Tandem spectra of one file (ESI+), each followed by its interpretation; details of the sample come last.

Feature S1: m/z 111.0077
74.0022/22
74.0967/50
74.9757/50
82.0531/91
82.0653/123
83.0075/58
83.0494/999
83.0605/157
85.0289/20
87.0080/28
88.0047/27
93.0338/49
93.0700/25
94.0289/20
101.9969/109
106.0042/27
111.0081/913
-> Composition C5H3O3+; not identified further. May be an in-source fragment. tR 5.7 min.

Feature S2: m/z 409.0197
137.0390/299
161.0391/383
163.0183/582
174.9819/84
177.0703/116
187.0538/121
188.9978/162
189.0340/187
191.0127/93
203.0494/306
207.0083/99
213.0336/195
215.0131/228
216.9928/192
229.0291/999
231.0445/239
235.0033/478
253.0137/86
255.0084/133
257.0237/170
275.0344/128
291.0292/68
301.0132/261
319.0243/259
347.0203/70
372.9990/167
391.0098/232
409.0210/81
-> Reads as metal adduct ion. tR 5.5 min.

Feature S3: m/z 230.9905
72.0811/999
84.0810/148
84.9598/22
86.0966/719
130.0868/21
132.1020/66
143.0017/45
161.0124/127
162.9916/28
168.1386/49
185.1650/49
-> No formula scored well. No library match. tR 5.5 min.

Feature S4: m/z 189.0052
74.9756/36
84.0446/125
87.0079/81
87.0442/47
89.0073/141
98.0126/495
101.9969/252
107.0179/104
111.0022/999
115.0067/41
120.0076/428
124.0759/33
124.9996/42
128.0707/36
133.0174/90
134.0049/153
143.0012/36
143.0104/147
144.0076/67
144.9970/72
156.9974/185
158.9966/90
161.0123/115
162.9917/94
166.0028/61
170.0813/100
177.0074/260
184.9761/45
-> By mass alone: 87.0079 C3H3O3+, 84.0446 C4H6NO+. No formula scored well. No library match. tR 5.6 min.

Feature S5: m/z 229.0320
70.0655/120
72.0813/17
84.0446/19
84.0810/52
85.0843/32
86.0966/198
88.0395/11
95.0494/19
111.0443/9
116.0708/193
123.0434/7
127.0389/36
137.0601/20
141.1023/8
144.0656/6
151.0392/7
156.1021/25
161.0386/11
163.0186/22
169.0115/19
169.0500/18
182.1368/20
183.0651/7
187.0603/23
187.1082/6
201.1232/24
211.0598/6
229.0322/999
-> No formula scored well. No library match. tR 5.1 min.

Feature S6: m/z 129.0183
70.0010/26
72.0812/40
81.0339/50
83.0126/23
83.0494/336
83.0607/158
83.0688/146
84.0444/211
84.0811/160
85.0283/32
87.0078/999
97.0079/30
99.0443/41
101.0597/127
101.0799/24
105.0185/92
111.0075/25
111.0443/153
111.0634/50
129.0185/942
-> Neutral losses: C2H2O to 87.0078. By mass alone: 87.0078 C3H3O3+. No formula scored well. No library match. tR 5.6 min.

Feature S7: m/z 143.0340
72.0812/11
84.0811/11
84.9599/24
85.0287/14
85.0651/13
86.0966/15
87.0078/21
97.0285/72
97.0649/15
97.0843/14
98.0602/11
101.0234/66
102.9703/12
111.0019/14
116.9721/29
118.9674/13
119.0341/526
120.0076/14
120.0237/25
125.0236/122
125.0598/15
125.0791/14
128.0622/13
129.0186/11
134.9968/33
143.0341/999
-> Composition C6H7O4+; not identified further. tR 5.6 min.

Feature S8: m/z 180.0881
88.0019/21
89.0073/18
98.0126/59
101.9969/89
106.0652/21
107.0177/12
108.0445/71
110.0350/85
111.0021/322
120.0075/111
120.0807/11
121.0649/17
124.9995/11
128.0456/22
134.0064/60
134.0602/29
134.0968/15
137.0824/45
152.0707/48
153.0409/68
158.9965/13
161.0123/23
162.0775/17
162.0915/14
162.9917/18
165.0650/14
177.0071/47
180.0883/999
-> Best ion formula, uncertain: C7H10N5O+. tR 5.2 min.

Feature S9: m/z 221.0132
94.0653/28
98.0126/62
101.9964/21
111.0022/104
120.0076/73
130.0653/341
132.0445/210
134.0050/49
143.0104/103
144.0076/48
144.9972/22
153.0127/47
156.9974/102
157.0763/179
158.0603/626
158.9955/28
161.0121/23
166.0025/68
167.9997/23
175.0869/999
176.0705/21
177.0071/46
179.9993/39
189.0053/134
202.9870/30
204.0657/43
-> Neutral losses: CH2O2 + H2O to 156.9974. No formula scored well. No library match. tR 5.2 min.

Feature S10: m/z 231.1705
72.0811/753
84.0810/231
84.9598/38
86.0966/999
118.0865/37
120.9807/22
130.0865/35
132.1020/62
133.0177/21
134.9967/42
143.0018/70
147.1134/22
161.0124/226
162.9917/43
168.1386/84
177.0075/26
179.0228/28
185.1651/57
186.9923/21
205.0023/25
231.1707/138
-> [M+H]+ of C11H22N2O3; a weak lead is ValylIsoleucine, CCC(C)C(NC(=O)C(N)C(C)C)C(=O)O or something close to it. Likely class: Carboxylic acids and derivatives. tR 5.6 min.
Peak formulas, by exact mass: m/z 72.0811 C4H10N+ | m/z 84.0810 C5H10N+ | m/z 86.0966 C5H12N+ | m/z 132.1020 C6H14NO2+ (C5H9NO lost) | m/z 168.1386 C10H18NO+ (CH5NO2 lost) | m/z 185.1651 C10H21N2O+ (CH2O2 lost) | m/z 231.1707 C11H23N2O3+ precursor

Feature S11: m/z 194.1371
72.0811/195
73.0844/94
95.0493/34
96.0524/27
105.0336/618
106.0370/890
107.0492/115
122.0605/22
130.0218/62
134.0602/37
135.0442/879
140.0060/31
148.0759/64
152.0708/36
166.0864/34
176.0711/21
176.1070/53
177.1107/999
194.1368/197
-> Composition C11H17N2O+; not identified further. What was isolated is the M+1 isotope of that ion. tR 5.5 min.

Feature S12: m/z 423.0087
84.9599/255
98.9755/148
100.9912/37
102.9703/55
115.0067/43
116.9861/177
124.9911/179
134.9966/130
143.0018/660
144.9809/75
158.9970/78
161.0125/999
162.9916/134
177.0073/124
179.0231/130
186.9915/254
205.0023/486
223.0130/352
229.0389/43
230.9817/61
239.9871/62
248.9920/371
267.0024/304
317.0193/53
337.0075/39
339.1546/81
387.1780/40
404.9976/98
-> Reads as metal adduct ion. tR 5.3 min.

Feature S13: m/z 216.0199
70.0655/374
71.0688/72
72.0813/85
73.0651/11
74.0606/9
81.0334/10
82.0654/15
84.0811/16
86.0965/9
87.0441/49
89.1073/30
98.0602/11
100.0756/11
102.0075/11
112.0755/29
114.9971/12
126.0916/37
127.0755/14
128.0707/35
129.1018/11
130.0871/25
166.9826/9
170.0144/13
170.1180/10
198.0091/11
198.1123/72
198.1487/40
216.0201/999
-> No formula scored well. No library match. tR 5.7 min.

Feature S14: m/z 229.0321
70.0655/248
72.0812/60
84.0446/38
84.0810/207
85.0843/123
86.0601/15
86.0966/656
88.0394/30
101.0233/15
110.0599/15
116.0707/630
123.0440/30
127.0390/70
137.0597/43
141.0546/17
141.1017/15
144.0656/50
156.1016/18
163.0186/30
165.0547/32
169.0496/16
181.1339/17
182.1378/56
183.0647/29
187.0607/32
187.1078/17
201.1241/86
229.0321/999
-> By mass alone: 127.0390 C6H7O3+. No formula scored well. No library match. tR 5.7 min.

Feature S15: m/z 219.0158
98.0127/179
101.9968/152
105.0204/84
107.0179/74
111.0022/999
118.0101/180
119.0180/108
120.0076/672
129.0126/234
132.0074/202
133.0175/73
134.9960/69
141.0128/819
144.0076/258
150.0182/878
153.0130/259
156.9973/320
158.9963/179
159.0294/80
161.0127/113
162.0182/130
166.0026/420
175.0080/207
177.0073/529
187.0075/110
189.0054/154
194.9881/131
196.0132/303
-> Neutral losses: CH2O to 189.0054. No formula scored well. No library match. tR 5.4 min.

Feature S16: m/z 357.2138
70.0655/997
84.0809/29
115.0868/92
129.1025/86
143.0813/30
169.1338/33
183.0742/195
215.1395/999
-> [M+H]+ of C16H28N4O5; a weak lead is CC(N)C(=O)NC(C)C(=O)N1CCCC1C(=O)NC(C(=O)O)C(C)C or something close to it. Likely class: Polypeptides. tR 5.7 min.
Peak formulas, by exact mass: m/z 70.0655 C4H8N+ | m/z 115.0868 C5H11N2O+ | m/z 129.1025 C6H13N2O+ | m/z 215.1395 C10H19N2O3+
Possible structures for C16H28N4O5 [M+H]+ (probability): CC(N)C(=O)NC(C)C(=O)N1CCCC1C(=O)NC(C(=O)O)C(C)C 67% | something else 33%

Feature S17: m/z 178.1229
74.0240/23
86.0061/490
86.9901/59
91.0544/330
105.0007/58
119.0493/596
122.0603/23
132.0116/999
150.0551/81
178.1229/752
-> Composition C11H16NO+; not identified further. tR 5.3 min.

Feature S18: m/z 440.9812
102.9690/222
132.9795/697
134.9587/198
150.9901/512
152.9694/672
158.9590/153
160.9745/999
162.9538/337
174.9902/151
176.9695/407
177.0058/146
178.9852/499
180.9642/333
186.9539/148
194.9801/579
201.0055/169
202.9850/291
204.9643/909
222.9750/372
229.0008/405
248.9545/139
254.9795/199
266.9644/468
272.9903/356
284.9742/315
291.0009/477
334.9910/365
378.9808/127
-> Reads as inorganic or metal-containing ion. tR 5.2 min.

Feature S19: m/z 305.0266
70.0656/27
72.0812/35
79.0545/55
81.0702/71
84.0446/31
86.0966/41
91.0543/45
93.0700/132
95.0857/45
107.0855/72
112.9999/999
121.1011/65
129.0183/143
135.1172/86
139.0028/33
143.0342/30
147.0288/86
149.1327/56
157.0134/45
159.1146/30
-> By mass alone: 93.0700 C7H9+, 81.0702 C6H9+, 79.0545 C6H7+. No formula scored well. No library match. tR 5.0 min.

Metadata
Source given for the study: Solanum lycopersicum
Instrument: Q Exactive
Preparation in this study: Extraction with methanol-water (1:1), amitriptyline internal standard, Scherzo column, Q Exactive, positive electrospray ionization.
Sample metadata: extract: methanol-water (1:1); method: Scherzo column, positive ESI, Q Exactive
Study: Tomato Endophyte Positive Mode
Keywords: Tomato, Endophyte
Accession: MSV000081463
